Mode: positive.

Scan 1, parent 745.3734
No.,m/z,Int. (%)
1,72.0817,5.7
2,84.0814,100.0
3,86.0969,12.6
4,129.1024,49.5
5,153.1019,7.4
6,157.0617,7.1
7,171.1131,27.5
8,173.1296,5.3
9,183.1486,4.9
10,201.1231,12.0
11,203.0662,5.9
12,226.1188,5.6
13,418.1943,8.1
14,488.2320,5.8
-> By mass alone: 171.1131 C8H15N2O2+, 157.0617 C6H9N2O3+, 129.1024 C6H13N2O+, 86.0969 C5H12N+, 84.0814 C5H10N+. No formula scored well. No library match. Retention time: 2.8 min.

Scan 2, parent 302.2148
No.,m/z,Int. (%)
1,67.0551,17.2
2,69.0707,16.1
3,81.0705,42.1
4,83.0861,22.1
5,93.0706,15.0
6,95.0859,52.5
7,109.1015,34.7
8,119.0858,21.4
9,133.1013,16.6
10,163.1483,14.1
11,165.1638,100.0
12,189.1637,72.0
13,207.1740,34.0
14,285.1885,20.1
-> Ion formula probably C16H32NO2S+. Retention time: 5.2 min.
Peaks:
m/z 67.0551 C5H7+
m/z 69.0707 C5H9+
m/z 81.0705 C6H9+
m/z 83.0861 C6H11+
m/z 93.0706 C7H9+
m/z 95.0859 C7H11+
m/z 109.1015 C8H13+
m/z 119.0858 C9H11+
m/z 133.1013 C10H13+
m/z 163.1483 C12H19+
m/z 165.1638 C12H21+
m/z 189.1637 C14H21+
m/z 207.1740 C14H23O+
m/z 285.1885 C16H29O2S+

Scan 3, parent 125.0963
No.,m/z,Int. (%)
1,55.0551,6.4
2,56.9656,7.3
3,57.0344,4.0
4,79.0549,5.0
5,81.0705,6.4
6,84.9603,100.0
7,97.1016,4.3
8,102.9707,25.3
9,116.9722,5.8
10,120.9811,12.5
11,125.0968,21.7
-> Ion C8H13O+, likely [M+H]+ of C8H12O; structure open. Some main peaks are unassigned, so the spectrum may be mixed. Retention time: 6.3 min.

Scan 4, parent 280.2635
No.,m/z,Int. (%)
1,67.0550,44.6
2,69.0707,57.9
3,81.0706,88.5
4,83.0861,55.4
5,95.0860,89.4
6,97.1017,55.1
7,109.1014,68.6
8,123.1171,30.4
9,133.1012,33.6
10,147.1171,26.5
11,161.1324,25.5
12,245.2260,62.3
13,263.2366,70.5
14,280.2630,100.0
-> Composition C18H34NO+; not identified further. Retention time: 6.5 min.
Peaks:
m/z 67.0550 C5H7+
m/z 69.0707 C5H9+
m/z 81.0706 C6H9+
m/z 83.0861 C6H11+
m/z 95.0860 C7H11+
m/z 97.1017 C7H13+
m/z 109.1014 C8H13+
m/z 123.1171 C9H15+
m/z 133.1012 C10H13+
m/z 147.1171 C11H15+
m/z 245.2260 C18H29+
m/z 263.2366 C18H31O+
m/z 280.2630 C18H34NO+ (precursor)

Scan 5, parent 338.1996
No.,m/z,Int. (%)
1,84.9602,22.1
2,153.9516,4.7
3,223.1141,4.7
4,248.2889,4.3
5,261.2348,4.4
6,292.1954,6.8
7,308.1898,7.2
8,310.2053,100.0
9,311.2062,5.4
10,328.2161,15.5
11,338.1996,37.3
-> Precursor loses CO to 310.2053. Formula candidates: C15H32NO5S+ (42% of fragment height). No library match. Retention time: 7.1 min.

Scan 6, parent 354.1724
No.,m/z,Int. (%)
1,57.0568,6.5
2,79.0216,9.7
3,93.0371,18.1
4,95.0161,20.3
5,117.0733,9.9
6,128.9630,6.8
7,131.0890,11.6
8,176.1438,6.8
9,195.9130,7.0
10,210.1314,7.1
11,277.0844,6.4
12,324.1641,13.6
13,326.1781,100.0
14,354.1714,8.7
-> Precursor loses CO to 326.1781. Formula candidates: C18H28NO4S+ (68% of fragment height). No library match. Retention time: 7.1 min.

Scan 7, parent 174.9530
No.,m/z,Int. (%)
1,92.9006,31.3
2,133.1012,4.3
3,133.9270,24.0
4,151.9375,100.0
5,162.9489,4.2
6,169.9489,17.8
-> Likely inorganic or metal-containing ion. Retention time: 7.2 min.

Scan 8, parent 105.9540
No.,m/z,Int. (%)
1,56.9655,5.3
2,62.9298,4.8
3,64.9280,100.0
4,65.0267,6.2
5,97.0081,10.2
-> Likely inorganic or metal-containing ion. Retention time: 7.2 min.

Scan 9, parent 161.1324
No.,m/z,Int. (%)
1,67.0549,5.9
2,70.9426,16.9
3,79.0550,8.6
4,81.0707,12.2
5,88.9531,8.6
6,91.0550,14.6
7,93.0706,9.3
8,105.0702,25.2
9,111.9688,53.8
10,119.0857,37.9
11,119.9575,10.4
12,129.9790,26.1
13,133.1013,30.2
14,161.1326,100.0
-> Composition C12H17+; not identified further. May be an in-source fragment. Retention time: 7.3 min.
Peaks:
m/z 67.0549 C5H7+
m/z 79.0550 C6H7+
m/z 81.0707 C6H9+
m/z 91.0550 C7H7+
m/z 93.0706 C7H9+
m/z 105.0702 C8H9+
m/z 119.0857 C9H11+
m/z 133.1013 C10H13+
m/z 161.1326 C12H17+ (precursor)

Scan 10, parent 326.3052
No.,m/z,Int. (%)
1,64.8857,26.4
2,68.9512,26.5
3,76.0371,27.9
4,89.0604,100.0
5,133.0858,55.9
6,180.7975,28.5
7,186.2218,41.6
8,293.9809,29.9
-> Ion C20H40NO2+, likely [M+H]+ of C20H39NO2; structure open. Retention time: 7.4 min.

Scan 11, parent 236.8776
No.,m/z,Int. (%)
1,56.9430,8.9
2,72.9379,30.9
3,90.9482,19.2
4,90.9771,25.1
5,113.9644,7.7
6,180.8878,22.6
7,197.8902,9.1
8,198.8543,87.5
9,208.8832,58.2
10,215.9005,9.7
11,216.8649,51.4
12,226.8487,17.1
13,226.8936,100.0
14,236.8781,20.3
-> Likely inorganic or metal-containing ion. Retention time: 11.9 min.

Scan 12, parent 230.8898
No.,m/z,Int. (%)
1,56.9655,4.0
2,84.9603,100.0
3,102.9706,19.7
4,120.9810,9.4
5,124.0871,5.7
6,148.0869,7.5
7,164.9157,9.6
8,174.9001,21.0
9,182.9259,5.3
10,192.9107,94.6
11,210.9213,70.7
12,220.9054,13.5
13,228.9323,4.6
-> Likely inorganic or metal-containing ion. Retention time: 12.0 min.

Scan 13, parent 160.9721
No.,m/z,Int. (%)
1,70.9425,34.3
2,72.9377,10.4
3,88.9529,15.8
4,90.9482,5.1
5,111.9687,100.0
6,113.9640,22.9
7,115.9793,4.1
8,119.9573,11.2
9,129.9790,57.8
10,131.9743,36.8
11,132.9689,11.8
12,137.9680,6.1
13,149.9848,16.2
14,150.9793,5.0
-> Likely inorganic or metal-containing ion. Retention time: 12.0 min.

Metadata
Organism or sample type: Rattus norvegicus
Mass spectrometer: Q Exactive
Material: blood plasma
Sleep: sleep deprivation
Latitude and longitude as deposited: 42.06 N, 87.67 W
Time: time point 4
Extract: methanol-water methanol-water (4:1)
Method: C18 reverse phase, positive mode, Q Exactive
Treatment: control diet
Strain: Sprague Dawley
Study: ONR Primary - Stool and Plasma
